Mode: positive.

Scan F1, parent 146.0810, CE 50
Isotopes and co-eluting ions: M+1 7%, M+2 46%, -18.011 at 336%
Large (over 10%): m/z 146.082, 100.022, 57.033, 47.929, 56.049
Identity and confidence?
Best ion formula, uncertain: C6H12NO3+. Retention 18.2 min.

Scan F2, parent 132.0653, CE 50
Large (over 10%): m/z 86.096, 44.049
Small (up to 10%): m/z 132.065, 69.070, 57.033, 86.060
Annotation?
Composition C5H10NO3+; not identified further. Much of the strong signal is not assigned to this ion. The spectrum may be mixed. Retention 18.2 min.

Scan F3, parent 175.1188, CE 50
Large (over 10%): m/z 70.065 [C4H8N+], 72.081 [C4H10N+], 112.075, 60.055
What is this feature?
[M+H]+ of C6H14N4O2; a weak lead is Arginine, NC(N)=NCCCC(N)C(=O)O or something close to it. Class: Carboxylic acids and derivatives. (p = 0.53) The spectrum may be mixed. Retention 18.2 min.
Chance of each structure for C6H14N4O2 [M+H]+: Arginine, NC(N)=NCCCC(N)C(=O)O (0.48); something else (0.52)

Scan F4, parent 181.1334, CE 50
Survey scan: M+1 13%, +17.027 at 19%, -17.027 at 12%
Large (over 10%): m/z 153.139 [C9H17N2+ (CO lost)], 70.065 [C4H8N+], 181.133 [precursor], 75.898, 175.085
Identity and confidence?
Likely formula C10H16N2O ([M+H]+, ion C10H17N2O+). (p = 0.73). Retention 18.2 min.
Chance of each structure for C10H16N2O [M+H]+: Smipine, O=CN1CCCCC1C1=NCCC1 (0.21); 2-(3,4-dihydro-2H-pyrrol-4-yl)piperidine-1-carbaldehyde, O=CN1CCCCC1C1C=NCC1 (0.07); something else (0.72)

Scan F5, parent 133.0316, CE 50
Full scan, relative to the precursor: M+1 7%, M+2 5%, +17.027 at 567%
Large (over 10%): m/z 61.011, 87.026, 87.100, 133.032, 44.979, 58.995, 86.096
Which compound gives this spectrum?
Neutral losses: CH2O2 to 87.026. Retention 18.2 min.

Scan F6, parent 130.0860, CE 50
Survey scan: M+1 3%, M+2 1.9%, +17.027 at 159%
Large (over 10%): m/z 84.081 [C5H10N+ (CH2O2 lost)], 84.044 [C4H6NO+ (C2H6O lost)], 130.086 [precursor]
Small (up to 10%): m/z 56.050 [C3H6N+ (C3H6O2 lost)]
What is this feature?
Tentatively Pipecolic acid, O=C(O)C1CCCCN1 (C6H11NO2, [M+H]+). Class: Carboxylic acids and derivatives. (p = 0.70). Retention 18.2 min.
Chance of each structure for C6H11NO2 [M+H]+: Pipecolic acid, O=C(O)C1CCCCN1 (0.70); something else (0.30)

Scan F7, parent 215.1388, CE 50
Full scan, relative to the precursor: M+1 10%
Large (over 10%): m/z 70.065 [C4H8N+]
Best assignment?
Likely H-Pro-Val-OH, CC(C)C(NC(=O)C1CCCN1)C(=O)O or a close isomer (C10H18N2O3, [M+H]+). Class: Carboxylic acids and derivatives. (p = 0.78). Retention 18.2 min.
Chance of each structure for C10H18N2O3 [M+H]+: H-Pro-Val-OH, CC(C)C(NC(=O)C1CCCN1)C(=O)O (0.78); something else (0.22)

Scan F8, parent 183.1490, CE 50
Large (over 10%): m/z 72.081 [C4H10N+], 70.065 [C4H8N+], 84.044 [C4H6NO+ (C6H13N lost)], 92.052, 57.994
Annotation?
Likely formula C10H18N2O ([M+H]+, ion C10H19N2O+). Class: Carboxylic acids and derivatives. (p = 0.80) The spectrum may be mixed. Retention 18.2 min.
Chance of each structure for C10H18N2O [M+H]+: 1-methyl-3,6-diazatricyclo[4.3.1.13,8]undecan-9-ol, CC12CN3CCN(CC(C3)C1O)C2 (0.10); something else (0.90)

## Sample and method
Acquired on: Thermo Orbitrap Exploris 240
Sample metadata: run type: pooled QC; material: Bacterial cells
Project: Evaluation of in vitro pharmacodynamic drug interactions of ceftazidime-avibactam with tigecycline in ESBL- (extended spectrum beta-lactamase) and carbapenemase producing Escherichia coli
